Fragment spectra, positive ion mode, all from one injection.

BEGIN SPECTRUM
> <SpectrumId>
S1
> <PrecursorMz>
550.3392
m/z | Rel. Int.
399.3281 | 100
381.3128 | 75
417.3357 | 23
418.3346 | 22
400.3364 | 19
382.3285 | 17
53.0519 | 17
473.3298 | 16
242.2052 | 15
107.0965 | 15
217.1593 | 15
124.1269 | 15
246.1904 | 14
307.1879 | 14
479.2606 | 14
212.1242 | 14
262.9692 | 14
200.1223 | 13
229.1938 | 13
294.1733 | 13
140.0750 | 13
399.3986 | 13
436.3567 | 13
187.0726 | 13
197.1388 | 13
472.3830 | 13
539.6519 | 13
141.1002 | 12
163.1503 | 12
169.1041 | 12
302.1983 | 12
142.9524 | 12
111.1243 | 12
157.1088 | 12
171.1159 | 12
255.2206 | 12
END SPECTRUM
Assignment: Tentative composition C27H52NO8S+. This ion alone may not settle the call. Observed at 316 s.

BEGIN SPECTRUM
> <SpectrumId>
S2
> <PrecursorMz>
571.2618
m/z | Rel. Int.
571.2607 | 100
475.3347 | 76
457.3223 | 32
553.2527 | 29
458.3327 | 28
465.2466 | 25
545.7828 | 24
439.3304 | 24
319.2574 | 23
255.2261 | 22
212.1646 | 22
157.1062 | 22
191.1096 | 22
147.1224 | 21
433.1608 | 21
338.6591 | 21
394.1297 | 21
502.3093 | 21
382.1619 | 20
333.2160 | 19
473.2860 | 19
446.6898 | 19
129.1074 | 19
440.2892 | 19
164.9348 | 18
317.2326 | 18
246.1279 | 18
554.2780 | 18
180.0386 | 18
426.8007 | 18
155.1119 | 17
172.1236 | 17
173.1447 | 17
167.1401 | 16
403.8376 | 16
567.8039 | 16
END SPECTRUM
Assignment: Losses from the precursor: H2O to 553.2527, H3PO4 to 473.2860. No confident formula. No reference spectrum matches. Observed at 319 s.

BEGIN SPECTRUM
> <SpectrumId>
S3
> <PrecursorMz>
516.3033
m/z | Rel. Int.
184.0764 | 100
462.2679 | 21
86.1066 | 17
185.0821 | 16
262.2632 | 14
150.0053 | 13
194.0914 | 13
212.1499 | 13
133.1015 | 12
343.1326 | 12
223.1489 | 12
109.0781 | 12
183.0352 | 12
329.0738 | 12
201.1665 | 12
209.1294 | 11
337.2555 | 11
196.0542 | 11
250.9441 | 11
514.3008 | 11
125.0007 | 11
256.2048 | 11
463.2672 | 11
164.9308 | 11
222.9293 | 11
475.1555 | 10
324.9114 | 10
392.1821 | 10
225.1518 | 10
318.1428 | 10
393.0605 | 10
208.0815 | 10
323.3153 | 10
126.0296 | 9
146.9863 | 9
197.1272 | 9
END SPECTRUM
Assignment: Low-mass fragments fit 133.1015 C10H13+. No confident formula. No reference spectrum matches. Observed at 358 s.

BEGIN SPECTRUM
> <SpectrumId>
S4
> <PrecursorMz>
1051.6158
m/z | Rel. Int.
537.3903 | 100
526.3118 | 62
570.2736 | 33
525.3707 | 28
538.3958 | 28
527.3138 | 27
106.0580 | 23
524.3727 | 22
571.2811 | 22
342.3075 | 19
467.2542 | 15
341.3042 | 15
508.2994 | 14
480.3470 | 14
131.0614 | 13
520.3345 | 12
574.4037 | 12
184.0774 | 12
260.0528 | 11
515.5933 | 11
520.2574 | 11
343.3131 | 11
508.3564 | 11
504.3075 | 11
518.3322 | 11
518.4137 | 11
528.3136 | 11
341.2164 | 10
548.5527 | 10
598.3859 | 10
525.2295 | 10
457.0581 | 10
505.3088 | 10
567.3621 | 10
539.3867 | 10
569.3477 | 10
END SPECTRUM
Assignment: Tentative composition C48H97N2O18P2+. This ion alone may not settle the call. Much of the strong signal is not assigned to this ion. Observed at 444 s.

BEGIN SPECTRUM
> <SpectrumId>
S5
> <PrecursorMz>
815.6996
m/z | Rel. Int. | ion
184.0763 | 100 | C12H10NO+
537.3911 | 39 | 
538.3979 | 16 | 
185.0810 | 9 | 
539.3898 | 8 | 
338.2527 | 7 | 
112.9650 | 7 | 
183.1320 | 7 | 
451.2046 | 7 | 
158.0217 | 6 | C2H9NO5P+
292.9431 | 6 | 
381.1594 | 6 | 
315.1714 | 6 | 
363.2513 | 6 | 
282.2740 | 6 | 
487.2556 | 6 | 
283.7187 | 5 | 
346.0661 | 5 | 
166.0917 | 5 | 
139.9735 | 5 | CH3NO5P+
157.0885 | 5 | 
435.3017 | 5 | 
240.1025 | 5 | 
300.1486 | 5 | 
379.3144 | 5 | 
421.1272 | 5 | 
813.6959 | 5 | 
162.9164 | 5 | 
189.1305 | 5 | 
689.2236 | 5 | 
791.4354 | 5 | 
86.1055 | 5 | 
475.2792 | 5 | 
178.1284 | 5 | 
188.9556 | 5 | 
243.0468 | 5 | 
END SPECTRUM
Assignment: Likely the lipid SM 42:1;O2 (C47H95N2O6P, [M+H]+). Confidence 0.87. Observed at 534 s.

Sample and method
Species: Mus musculus
Mass spectrometer: maXis
Preparation in this study: Frozen duodenum extracted with methanol-water (7:3); reverse-phase C18 LC-MS on a Bruker maXis impact HD, electrospray positive mode.
Method: C18 reverse phase, ESI positive, maXis impact HD
Material: duodenum tissue
Extract: methanol-water (7:3)
Genotype: germ free
Dataset: GF vs. SPF Mouse Duodenum
Tags: duodenum, bile acid, mice
